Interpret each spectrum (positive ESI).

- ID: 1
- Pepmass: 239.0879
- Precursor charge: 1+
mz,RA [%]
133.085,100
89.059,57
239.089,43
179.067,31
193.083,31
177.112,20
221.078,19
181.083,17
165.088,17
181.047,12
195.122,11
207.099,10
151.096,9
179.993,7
Tentative composition C10H16NaO5+. Estimated probability 0.60.
Peak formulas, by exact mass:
  89.059 = C4H9O2+
  133.085 = C6H13O3+
  151.096 = C6H15O4+
  165.088 = C8H14NaO2+
  179.067 = C8H12NaO3+
  181.047 = C7H10NaO4+
  181.083 = C8H14NaO3+
  193.083 = C9H14NaO3+
  221.078 = C10H14NaO4+
  239.089 = C10H16NaO5+ precursor

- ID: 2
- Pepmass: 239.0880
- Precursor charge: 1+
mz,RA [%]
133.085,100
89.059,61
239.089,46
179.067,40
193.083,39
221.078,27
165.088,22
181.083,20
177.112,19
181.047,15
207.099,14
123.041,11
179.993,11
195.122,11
Tentative composition C10H16NaO5+. This spectrum alone may not be enough to confirm it. Estimated probability 0.54.
Peak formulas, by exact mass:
  89.059 = C4H9O2+
  123.041 = C5H8NaO2+
  133.085 = C6H13O3+
  165.088 = C8H14NaO2+
  179.067 = C8H12NaO3+
  181.047 = C7H10NaO4+
  181.083 = C8H14NaO3+
  193.083 = C9H14NaO3+
  221.078 = C10H14NaO4+
  239.089 = C10H16NaO5+ precursor

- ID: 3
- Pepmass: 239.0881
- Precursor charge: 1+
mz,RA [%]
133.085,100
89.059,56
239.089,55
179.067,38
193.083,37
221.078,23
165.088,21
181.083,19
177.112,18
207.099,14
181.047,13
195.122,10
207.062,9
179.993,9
Tentative composition C10H16NaO5+. Estimated probability 0.61.
Peak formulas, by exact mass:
  89.059 = C4H9O2+
  133.085 = C6H13O3+
  165.088 = C8H14NaO2+
  179.067 = C8H12NaO3+
  181.047 = C7H10NaO4+
  181.083 = C8H14NaO3+
  193.083 = C9H14NaO3+
  207.062 = C9H12NaO4+
  221.078 = C10H14NaO4+
  239.089 = C10H16NaO5+ precursor

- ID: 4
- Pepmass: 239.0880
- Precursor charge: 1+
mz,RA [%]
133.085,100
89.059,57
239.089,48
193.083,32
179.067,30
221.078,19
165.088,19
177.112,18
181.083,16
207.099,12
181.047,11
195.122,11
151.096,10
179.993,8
Tentative composition C10H16NaO5+. Estimated probability 0.60.
Peak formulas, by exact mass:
  89.059 = C4H9O2+
  133.085 = C6H13O3+
  151.096 = C6H15O4+
  165.088 = C8H14NaO2+
  179.067 = C8H12NaO3+
  181.047 = C7H10NaO4+
  181.083 = C8H14NaO3+
  193.083 = C9H14NaO3+
  221.078 = C10H14NaO4+
  239.089 = C10H16NaO5+ precursor

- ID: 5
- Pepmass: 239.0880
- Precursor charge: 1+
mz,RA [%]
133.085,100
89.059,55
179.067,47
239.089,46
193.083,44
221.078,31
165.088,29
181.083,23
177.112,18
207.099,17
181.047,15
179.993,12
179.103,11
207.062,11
Mass differences fit H2O to 221.078, CH2O2 to 193.083, C2H4O2 to 179.067, C2H2O3 to 165.088. By mass alone: 89.059 C4H9O2+. Candidate ion formulas, none certain: C10H16NaO5+, score 0.19. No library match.

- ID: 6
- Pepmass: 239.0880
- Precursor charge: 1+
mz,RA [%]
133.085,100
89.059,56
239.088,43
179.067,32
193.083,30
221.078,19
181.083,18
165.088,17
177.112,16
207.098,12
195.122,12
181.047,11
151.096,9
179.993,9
Tentative composition C10H16NaO5+. Estimated probability 0.60.
Peak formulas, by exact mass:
  89.059 = C4H9O2+
  133.085 = C6H13O3+
  151.096 = C6H15O4+
  165.088 = C8H14NaO2+
  179.067 = C8H12NaO3+
  181.047 = C7H10NaO4+
  181.083 = C8H14NaO3+
  193.083 = C9H14NaO3+
  221.078 = C10H14NaO4+
  239.088 = C10H16NaO5+ precursor

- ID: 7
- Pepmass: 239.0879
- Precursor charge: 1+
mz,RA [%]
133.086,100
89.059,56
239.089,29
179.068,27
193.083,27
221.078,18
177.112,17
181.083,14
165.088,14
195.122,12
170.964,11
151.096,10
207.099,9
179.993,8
Tentative composition C10H16NaO5+. Estimated probability 0.60.
Peak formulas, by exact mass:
  89.059 = C4H9O2+
  133.086 = C6H13O3+
  151.096 = C6H15O4+
  165.088 = C8H14NaO2+
  179.068 = C8H12NaO3+
  181.083 = C8H14NaO3+
  193.083 = C9H14NaO3+
  221.078 = C10H14NaO4+
  239.089 = C10H16NaO5+ precursor

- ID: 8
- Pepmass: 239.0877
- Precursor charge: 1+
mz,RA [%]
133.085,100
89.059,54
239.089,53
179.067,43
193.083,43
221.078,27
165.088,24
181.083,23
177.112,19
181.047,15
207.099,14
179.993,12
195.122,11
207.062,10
Tentative composition C10H16NaO5+. Estimated probability 0.58.
Peak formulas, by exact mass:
  89.059 = C4H9O2+
  133.085 = C6H13O3+
  165.088 = C8H14NaO2+
  179.067 = C8H12NaO3+
  181.047 = C7H10NaO4+
  181.083 = C8H14NaO3+
  193.083 = C9H14NaO3+
  207.062 = C9H12NaO4+
  221.078 = C10H14NaO4+
  239.089 = C10H16NaO5+ precursor

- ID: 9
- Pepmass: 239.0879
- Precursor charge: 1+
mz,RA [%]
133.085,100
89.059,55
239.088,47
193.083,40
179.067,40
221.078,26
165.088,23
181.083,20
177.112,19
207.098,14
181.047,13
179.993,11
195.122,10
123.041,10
Tentative composition C10H16NaO5+. Estimated probability 0.60.
Peak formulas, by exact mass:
  89.059 = C4H9O2+
  123.041 = C5H8NaO2+
  133.085 = C6H13O3+
  165.088 = C8H14NaO2+
  179.067 = C8H12NaO3+
  181.047 = C7H10NaO4+
  181.083 = C8H14NaO3+
  193.083 = C9H14NaO3+
  221.078 = C10H14NaO4+
  239.088 = C10H16NaO5+ precursor

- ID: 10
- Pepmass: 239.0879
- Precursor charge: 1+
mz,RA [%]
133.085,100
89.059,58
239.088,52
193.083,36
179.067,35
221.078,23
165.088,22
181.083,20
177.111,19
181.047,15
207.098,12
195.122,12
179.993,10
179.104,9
Tentative composition C10H16NaO5+. Estimated probability 0.60.
Peak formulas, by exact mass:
  89.059 = C4H9O2+
  133.085 = C6H13O3+
  165.088 = C8H14NaO2+
  179.067 = C8H12NaO3+
  181.047 = C7H10NaO4+
  181.083 = C8H14NaO3+
  193.083 = C9H14NaO3+
  221.078 = C10H14NaO4+
  239.088 = C10H16NaO5+ precursor

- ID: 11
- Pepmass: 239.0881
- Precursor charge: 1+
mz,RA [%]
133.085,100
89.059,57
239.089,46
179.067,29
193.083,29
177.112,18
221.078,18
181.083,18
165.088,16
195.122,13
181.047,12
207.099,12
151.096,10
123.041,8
Tentative composition C10H16NaO5+. Estimated probability 0.61.
Peak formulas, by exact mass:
  89.059 = C4H9O2+
  123.041 = C5H8NaO2+
  133.085 = C6H13O3+
  151.096 = C6H15O4+
  165.088 = C8H14NaO2+
  179.067 = C8H12NaO3+
  181.047 = C7H10NaO4+
  181.083 = C8H14NaO3+
  193.083 = C9H14NaO3+
  221.078 = C10H14NaO4+
  239.089 = C10H16NaO5+ precursor

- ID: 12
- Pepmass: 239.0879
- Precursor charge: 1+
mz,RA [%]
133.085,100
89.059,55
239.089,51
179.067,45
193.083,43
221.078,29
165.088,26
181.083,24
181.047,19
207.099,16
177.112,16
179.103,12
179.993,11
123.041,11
Tentative composition C10H16NaO5+. Estimated probability 0.58.
Peak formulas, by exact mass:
  89.059 = C4H9O2+
  123.041 = C5H8NaO2+
  133.085 = C6H13O3+
  165.088 = C8H14NaO2+
  179.067 = C8H12NaO3+
  181.047 = C7H10NaO4+
  181.083 = C8H14NaO3+
  193.083 = C9H14NaO3+
  221.078 = C10H14NaO4+
  239.089 = C10H16NaO5+ precursor

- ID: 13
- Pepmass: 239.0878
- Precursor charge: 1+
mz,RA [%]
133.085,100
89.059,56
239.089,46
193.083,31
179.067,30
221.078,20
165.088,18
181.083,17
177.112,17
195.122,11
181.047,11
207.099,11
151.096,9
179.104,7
Ion C10H16NaO5+, likely [M+Na]+ of C10H16O5; structure open. Estimated probability 0.86.
Peak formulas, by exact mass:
  89.059 = C4H9O2+
  133.085 = C6H13O3+
  151.096 = C6H15O4+
  165.088 = C8H14NaO2+
  179.067 = C8H12NaO3+
  181.047 = C7H10NaO4+
  181.083 = C8H14NaO3+
  193.083 = C9H14NaO3+
  221.078 = C10H14NaO4+
  239.089 = C10H16NaO5+ precursor

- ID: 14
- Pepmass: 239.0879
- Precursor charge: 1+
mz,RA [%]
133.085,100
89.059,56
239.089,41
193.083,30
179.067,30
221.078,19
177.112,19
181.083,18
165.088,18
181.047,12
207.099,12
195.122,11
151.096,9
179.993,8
Tentative composition C10H16NaO5+. Estimated probability 0.60.
Peak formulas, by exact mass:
  89.059 = C4H9O2+
  133.085 = C6H13O3+
  151.096 = C6H15O4+
  165.088 = C8H14NaO2+
  179.067 = C8H12NaO3+
  181.047 = C7H10NaO4+
  181.083 = C8H14NaO3+
  193.083 = C9H14NaO3+
  221.078 = C10H14NaO4+
  239.089 = C10H16NaO5+ precursor

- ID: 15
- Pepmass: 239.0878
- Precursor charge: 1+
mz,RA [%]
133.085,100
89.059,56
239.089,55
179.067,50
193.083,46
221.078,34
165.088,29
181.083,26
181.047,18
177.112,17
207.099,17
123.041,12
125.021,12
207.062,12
Mass differences fit H2O to 221.078, CH2O2 to 193.083, C2H4O2 to 179.067, C2H2O3 to 165.088. By mass alone: 89.059 C4H9O2+. Candidate ion formulas, none certain: C10H16NaO5+, score 0.08. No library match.

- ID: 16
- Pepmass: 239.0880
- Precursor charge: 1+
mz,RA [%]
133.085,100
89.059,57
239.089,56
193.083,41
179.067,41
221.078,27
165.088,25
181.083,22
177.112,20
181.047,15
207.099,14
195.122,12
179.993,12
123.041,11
Tentative composition C10H16NaO5+. Estimated probability 0.58.
Peak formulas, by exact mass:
  89.059 = C4H9O2+
  123.041 = C5H8NaO2+
  133.085 = C6H13O3+
  165.088 = C8H14NaO2+
  179.067 = C8H12NaO3+
  181.047 = C7H10NaO4+
  181.083 = C8H14NaO3+
  193.083 = C9H14NaO3+
  221.078 = C10H14NaO4+
  239.089 = C10H16NaO5+ precursor

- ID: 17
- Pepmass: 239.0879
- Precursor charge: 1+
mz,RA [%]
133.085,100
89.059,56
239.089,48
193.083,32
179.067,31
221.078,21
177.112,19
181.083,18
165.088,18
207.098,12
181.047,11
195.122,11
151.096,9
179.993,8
Tentative composition C10H16NaO5+. Estimated probability 0.60.
Peak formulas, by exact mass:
  89.059 = C4H9O2+
  133.085 = C6H13O3+
  151.096 = C6H15O4+
  165.088 = C8H14NaO2+
  179.067 = C8H12NaO3+
  181.047 = C7H10NaO4+
  181.083 = C8H14NaO3+
  193.083 = C9H14NaO3+
  221.078 = C10H14NaO4+
  239.089 = C10H16NaO5+ precursor

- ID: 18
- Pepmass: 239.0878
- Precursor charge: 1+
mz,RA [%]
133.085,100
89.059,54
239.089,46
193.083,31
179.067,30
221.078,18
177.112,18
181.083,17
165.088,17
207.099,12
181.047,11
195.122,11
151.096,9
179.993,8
Tentative composition C10H16NaO5+. Estimated probability 0.60.
Peak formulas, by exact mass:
  89.059 = C4H9O2+
  133.085 = C6H13O3+
  151.096 = C6H15O4+
  165.088 = C8H14NaO2+
  179.067 = C8H12NaO3+
  181.047 = C7H10NaO4+
  181.083 = C8H14NaO3+
  193.083 = C9H14NaO3+
  221.078 = C10H14NaO4+
  239.089 = C10H16NaO5+ precursor

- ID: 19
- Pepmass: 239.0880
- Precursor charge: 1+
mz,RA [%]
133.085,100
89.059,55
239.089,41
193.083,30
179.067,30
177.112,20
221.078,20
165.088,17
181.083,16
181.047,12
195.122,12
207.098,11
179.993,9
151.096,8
Tentative composition C10H16NaO5+. Estimated probability 0.60.
Peak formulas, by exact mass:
  89.059 = C4H9O2+
  133.085 = C6H13O3+
  151.096 = C6H15O4+
  165.088 = C8H14NaO2+
  179.067 = C8H12NaO3+
  181.047 = C7H10NaO4+
  181.083 = C8H14NaO3+
  193.083 = C9H14NaO3+
  221.078 = C10H14NaO4+
  239.089 = C10H16NaO5+ precursor

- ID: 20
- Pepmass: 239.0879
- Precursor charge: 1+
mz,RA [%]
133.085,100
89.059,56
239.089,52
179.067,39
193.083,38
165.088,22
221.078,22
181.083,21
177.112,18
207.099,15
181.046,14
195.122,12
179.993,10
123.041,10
Tentative composition C10H16NaO5+. Estimated probability 0.60.
Peak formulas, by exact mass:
  89.059 = C4H9O2+
  123.041 = C5H8NaO2+
  133.085 = C6H13O3+
  165.088 = C8H14NaO2+
  179.067 = C8H12NaO3+
  181.046 = C7H10NaO4+
  181.083 = C8H14NaO3+
  193.083 = C9H14NaO3+
  221.078 = C10H14NaO4+
  239.089 = C10H16NaO5+ precursor

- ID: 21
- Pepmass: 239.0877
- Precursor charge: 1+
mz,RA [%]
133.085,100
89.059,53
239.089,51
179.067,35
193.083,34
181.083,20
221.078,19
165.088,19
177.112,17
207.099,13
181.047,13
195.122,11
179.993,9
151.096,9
Tentative composition C10H16NaO5+. Estimated probability 0.60.
Peak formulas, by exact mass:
  89.059 = C4H9O2+
  133.085 = C6H13O3+
  151.096 = C6H15O4+
  165.088 = C8H14NaO2+
  179.067 = C8H12NaO3+
  181.047 = C7H10NaO4+
  181.083 = C8H14NaO3+
  193.083 = C9H14NaO3+
  221.078 = C10H14NaO4+
  239.089 = C10H16NaO5+ precursor

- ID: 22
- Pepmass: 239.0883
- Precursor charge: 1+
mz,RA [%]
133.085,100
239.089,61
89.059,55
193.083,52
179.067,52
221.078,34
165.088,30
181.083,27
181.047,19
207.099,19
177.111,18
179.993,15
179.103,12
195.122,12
Mass differences fit H2O to 221.078, CH2O2 to 193.083, C2H4O2 to 179.067, C2H2O3 to 165.088. By mass alone: 89.059 C4H9O2+. Candidate ion formulas, none certain: C10H16NaO5+, score 0.31; C6H16N4O4P+, score 0.20. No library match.

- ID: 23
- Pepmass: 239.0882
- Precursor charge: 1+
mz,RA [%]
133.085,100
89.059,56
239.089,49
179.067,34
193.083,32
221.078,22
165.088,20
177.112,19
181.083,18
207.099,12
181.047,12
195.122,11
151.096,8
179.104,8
Tentative composition C10H16NaO5+. Estimated probability 0.60.
Peak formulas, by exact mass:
  89.059 = C4H9O2+
  133.085 = C6H13O3+
  151.096 = C6H15O4+
  165.088 = C8H14NaO2+
  179.067 = C8H12NaO3+
  181.047 = C7H10NaO4+
  181.083 = C8H14NaO3+
  193.083 = C9H14NaO3+
  221.078 = C10H14NaO4+
  239.089 = C10H16NaO5+ precursor

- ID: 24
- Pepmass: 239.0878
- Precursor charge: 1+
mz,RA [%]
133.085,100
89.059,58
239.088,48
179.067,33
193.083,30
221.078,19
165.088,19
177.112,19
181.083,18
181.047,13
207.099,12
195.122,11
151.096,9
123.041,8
Tentative composition C10H16NaO5+. Estimated probability 0.60.
Peak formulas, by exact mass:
  89.059 = C4H9O2+
  123.041 = C5H8NaO2+
  133.085 = C6H13O3+
  151.096 = C6H15O4+
  165.088 = C8H14NaO2+
  179.067 = C8H12NaO3+
  181.047 = C7H10NaO4+
  181.083 = C8H14NaO3+
  193.083 = C9H14NaO3+
  221.078 = C10H14NaO4+
  239.088 = C10H16NaO5+ precursor

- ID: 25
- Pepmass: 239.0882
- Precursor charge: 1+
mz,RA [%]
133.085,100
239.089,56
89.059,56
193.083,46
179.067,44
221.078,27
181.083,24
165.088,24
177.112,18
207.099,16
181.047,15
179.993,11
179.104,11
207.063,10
Tentative composition C10H16NaO5+. Estimated probability 0.58.
Peak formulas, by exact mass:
  89.059 = C4H9O2+
  133.085 = C6H13O3+
  165.088 = C8H14NaO2+
  179.067 = C8H12NaO3+
  181.047 = C7H10NaO4+
  181.083 = C8H14NaO3+
  193.083 = C9H14NaO3+
  207.063 = C9H12NaO4+
  221.078 = C10H14NaO4+
  239.089 = C10H16NaO5+ precursor

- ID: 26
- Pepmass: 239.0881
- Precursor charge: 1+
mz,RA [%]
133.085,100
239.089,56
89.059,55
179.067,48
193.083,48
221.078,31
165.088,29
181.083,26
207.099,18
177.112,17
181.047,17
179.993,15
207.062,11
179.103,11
Mass differences fit H2O to 221.078, CH2O2 to 193.083, C2H4O2 to 179.067, C2H2O3 to 165.088. By mass alone: 89.059 C4H9O2+. Candidate ion formulas, none certain: C10H16NaO5+, score 0.25. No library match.

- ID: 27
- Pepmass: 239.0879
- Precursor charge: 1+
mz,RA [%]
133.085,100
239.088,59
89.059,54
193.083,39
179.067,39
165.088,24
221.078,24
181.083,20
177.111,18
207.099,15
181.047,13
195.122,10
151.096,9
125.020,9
Tentative composition C10H16NaO5+. Estimated probability 0.60.
Peak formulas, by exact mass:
  89.059 = C4H9O2+
  125.020 = C4H6NaO3+
  133.085 = C6H13O3+
  151.096 = C6H15O4+
  165.088 = C8H14NaO2+
  179.067 = C8H12NaO3+
  181.047 = C7H10NaO4+
  181.083 = C8H14NaO3+
  193.083 = C9H14NaO3+
  221.078 = C10H14NaO4+
  239.088 = C10H16NaO5+ precursor

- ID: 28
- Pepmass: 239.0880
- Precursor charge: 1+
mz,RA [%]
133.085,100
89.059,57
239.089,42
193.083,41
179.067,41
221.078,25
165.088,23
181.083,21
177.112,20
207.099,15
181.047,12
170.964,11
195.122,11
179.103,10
Tentative composition C10H16NaO5+. This spectrum alone may not be enough to confirm it. Estimated probability 0.59.
Peak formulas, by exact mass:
  89.059 = C4H9O2+
  133.085 = C6H13O3+
  165.088 = C8H14NaO2+
  179.067 = C8H12NaO3+
  181.047 = C7H10NaO4+
  181.083 = C8H14NaO3+
  193.083 = C9H14NaO3+
  221.078 = C10H14NaO4+
  239.089 = C10H16NaO5+ precursor

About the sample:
Acquired on: LTQ Orbitrap
Study design: Reference polyphenol standards (flavonoids) were analysed by direct infusion nanoESI with multi-stage MSn fragmentation to build spectral trees. The aim is compound differentiation and annotation, not a biological comparison.
This injection: extract: 75% methanol with 0.1% formic acid; material: polyphenol standard compound; run type: standard
Dataset: MSn study of polyphenol standards
